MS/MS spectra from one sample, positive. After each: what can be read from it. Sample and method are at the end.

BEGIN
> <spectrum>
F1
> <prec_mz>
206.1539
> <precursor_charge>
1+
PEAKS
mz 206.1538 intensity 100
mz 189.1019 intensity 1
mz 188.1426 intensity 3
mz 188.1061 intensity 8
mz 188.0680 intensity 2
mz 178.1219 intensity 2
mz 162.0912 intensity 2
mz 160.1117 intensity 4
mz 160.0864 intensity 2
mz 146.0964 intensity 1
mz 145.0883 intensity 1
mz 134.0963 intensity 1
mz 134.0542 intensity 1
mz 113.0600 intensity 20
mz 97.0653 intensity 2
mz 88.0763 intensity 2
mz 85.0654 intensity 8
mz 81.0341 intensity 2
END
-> Best ion formula, uncertain: C13H20NO+. Eluted at 2.1 min.

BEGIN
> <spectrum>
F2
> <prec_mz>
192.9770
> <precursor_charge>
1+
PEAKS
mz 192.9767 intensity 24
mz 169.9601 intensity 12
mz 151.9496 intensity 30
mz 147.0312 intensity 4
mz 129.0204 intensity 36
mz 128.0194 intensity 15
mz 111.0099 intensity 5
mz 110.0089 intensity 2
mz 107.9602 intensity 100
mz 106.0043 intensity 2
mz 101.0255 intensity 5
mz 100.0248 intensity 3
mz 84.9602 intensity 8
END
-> Probably not a sample metabolite as such: calcium adduct ion, CaC3H4N3O3Na+. Eluted at 0.6 min.

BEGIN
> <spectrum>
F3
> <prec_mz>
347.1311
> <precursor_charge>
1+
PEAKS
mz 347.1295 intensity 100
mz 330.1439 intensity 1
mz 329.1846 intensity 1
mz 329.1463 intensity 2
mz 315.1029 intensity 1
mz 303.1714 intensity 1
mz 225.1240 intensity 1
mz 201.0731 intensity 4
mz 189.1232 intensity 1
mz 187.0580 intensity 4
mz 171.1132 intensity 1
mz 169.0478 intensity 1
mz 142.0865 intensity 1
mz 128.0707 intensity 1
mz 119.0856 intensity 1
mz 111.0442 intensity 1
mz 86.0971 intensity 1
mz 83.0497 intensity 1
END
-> Mass differences fit C6H10O4 to 201.0731. Small ions: 171.1132 C8H15N2O2+, 142.0865 C7H12NO2+, 128.0707 C6H10NO2+, 119.0856 C9H11+, 111.0442 C6H7O2+, 86.0971 C5H12N+, 83.0497 C5H7O+. No confident formula. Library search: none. Eluted at 2.0 min.

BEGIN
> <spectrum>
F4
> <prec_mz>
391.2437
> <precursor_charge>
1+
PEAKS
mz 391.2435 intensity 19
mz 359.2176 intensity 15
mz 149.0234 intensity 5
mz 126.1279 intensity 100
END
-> Ion C18H35N2O7+, likely [M+H]+ of C18H34N2O7; structure open. Class: Carboxylic acids and derivatives. Eluted at 2.3 min.
Assigned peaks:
391.2435 precursor
359.2176 C17H31N2O6+ (CH4O lost)
149.0234 C8H5O3+
126.1279 C8H16N+
Structure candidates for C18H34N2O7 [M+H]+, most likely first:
CCCC1CC(C(=O)NC(C(C)O)C2OC(OC)C(O)C(O)C2O)N(C)C1 (in silico), p=20%
something else, p=80%

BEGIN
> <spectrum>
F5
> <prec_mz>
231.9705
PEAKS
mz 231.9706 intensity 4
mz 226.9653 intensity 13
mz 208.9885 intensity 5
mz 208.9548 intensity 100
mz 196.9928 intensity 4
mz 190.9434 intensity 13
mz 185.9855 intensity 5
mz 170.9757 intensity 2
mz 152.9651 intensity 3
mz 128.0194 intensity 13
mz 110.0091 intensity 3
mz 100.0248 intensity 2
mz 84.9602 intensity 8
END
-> Reads as inorganic or metal-containing ion. Eluted at 0.6 min.

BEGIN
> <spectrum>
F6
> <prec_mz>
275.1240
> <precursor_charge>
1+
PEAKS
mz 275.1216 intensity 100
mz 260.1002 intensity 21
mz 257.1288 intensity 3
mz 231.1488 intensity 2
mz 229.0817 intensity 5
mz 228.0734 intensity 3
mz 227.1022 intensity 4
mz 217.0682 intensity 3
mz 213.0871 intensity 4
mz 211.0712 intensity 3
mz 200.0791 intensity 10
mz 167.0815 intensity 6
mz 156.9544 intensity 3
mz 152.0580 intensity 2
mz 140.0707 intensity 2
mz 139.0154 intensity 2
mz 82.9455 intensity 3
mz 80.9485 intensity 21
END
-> Small ions: 167.0815 C8H11N2O2+, 140.0707 C7H10NO2+. No confident formula. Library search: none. Eluted at 0.6 min.

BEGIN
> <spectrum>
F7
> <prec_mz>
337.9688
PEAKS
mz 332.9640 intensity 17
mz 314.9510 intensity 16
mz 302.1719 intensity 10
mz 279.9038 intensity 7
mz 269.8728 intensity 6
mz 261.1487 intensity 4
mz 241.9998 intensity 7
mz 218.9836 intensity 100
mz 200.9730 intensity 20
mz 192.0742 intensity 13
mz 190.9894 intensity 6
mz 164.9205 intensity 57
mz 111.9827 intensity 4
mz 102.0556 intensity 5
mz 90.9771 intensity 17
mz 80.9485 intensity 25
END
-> Reads as inorganic or metal-containing ion. Eluted at 0.6 min.

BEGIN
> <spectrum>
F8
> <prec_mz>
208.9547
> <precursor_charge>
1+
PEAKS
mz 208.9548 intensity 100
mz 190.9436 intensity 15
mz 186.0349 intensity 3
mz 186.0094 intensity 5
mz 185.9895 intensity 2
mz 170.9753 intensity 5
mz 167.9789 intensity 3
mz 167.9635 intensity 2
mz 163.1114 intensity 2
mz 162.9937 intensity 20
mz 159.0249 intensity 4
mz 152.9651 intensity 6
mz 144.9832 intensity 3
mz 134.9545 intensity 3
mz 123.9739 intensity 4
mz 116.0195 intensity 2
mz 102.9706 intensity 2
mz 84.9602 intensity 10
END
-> Reads as inorganic or metal-containing ion. Eluted at 0.5 min.

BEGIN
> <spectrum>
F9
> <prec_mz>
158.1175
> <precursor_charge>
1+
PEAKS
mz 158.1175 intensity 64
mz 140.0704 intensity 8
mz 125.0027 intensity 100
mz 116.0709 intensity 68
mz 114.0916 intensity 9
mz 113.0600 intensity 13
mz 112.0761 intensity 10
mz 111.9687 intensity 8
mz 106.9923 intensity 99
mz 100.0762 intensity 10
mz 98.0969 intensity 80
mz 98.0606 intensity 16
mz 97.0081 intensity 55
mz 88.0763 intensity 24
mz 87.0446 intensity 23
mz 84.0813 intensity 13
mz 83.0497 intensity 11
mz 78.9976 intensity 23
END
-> Best ion formula, uncertain: C8H16NO2+. Eluted at 1.0 min.

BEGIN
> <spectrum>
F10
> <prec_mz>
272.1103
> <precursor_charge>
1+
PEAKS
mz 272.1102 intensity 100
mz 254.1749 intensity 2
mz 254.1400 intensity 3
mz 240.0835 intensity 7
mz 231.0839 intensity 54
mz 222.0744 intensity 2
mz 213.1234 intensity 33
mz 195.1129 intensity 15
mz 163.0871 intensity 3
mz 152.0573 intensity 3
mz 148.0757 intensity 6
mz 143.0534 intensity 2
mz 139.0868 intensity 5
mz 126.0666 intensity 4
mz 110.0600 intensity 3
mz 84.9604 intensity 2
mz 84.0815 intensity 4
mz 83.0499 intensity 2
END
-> Small ions: 148.0757 C9H10NO+, 139.0868 C7H11N2O+, 126.0666 C5H8N3O+. No confident formula. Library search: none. Eluted at 0.9 min.

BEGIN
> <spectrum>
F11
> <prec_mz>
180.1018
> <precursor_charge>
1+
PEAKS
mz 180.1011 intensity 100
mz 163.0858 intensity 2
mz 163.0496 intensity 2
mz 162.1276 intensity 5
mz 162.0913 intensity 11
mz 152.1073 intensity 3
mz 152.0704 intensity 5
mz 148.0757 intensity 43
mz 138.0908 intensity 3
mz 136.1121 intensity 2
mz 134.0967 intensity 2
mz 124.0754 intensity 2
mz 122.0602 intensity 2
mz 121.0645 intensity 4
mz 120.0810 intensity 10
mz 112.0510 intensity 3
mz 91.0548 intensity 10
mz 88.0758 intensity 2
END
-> Ion C10H14NO2+, likely [M+H]+ of C10H13NO2; structure open. Eluted at 1.8 min.
Assigned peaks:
180.1011 precursor
162.0913 C10H12NO+ (H2O lost)
152.1073 C9H14NO+ (CO lost)
152.0704 C8H10NO2+ (C2H4 lost)
148.0757 C9H10NO+ (CH4O lost)
138.0908 C8H12NO+ (C2H2O lost)
136.1121 C9H14N+ (CO2 lost)
134.0967 C9H12N+ (CH2O2 lost)
124.0754 C7H10NO+ (C3H4O lost)
122.0602 C7H8NO+ (C3H6O lost)
121.0645 C8H9O+ (C2H5NO lost)
120.0810 C8H10N+ (C2H4O2 lost)
91.0548 C7H7+ (C3H7NO2 lost)
88.0758 C4H10NO+ (C6H4O lost)

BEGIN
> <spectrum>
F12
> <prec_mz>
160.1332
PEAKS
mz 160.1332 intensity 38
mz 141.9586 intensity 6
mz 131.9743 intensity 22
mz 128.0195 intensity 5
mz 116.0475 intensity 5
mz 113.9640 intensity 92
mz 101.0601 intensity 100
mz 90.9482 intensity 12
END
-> Best ion formula, uncertain: C8H18NO2+. Eluted at 0.8 min.

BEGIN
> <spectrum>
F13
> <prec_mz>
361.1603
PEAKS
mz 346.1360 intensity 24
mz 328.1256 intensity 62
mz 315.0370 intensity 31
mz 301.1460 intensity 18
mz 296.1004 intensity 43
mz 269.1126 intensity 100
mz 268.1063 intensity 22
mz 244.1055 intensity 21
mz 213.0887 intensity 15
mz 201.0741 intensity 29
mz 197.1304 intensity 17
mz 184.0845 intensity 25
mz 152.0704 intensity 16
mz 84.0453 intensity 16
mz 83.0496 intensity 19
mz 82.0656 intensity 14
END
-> Small ions: 83.0496 C5H7O+, 82.0656 C5H8N+. No confident formula. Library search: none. Eluted at 1.1 min.

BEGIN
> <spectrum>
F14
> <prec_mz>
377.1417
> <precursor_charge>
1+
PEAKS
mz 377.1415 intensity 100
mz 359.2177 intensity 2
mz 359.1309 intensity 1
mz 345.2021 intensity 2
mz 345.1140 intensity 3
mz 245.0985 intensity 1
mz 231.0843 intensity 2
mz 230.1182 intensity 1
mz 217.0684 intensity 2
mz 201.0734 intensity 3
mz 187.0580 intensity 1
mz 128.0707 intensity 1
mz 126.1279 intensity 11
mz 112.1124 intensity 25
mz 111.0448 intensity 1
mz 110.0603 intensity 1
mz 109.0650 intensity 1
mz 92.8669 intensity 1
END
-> Small ions: 126.1279 C8H16N+, 112.1124 C7H14N+. No confident formula. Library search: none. Eluted at 1.1 min.

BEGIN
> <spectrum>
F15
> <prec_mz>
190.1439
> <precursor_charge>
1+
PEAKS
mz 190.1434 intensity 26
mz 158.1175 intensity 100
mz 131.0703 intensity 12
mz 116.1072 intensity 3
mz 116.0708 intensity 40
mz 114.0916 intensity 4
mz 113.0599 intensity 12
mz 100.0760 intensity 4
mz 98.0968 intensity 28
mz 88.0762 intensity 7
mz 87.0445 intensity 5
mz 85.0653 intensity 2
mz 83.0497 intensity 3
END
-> Ion C9H20NO3+, likely [M+H]+ of C9H19NO3; structure open. Eluted at 0.7 min.
Assigned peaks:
190.1434 precursor
158.1175 C8H16NO2+ (CH4O lost)
131.0703 C6H11O3+ (C3H9N lost)
116.0708 C5H10NO2+ (C4H10O lost)
113.0599 C6H9O2+ (C3H11NO lost)
100.0760 C5H10NO+ (C4H10O2 lost)
98.0968 C6H12N+ (C3H8O3 lost)
88.0762 C4H10NO+ (C5H10O2 lost)
87.0445 C4H7O2+ (C5H13NO lost)

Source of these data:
Source given for the study: environmental samples
Mass spectrometer: Q Exactive
Material: seawater extracted on PPL resin
Time: 20 h
Treatment: xenobiotic mix spike
Storage ph: 7
Dose: 100 ng
Setting: coastal seawater pier
Study: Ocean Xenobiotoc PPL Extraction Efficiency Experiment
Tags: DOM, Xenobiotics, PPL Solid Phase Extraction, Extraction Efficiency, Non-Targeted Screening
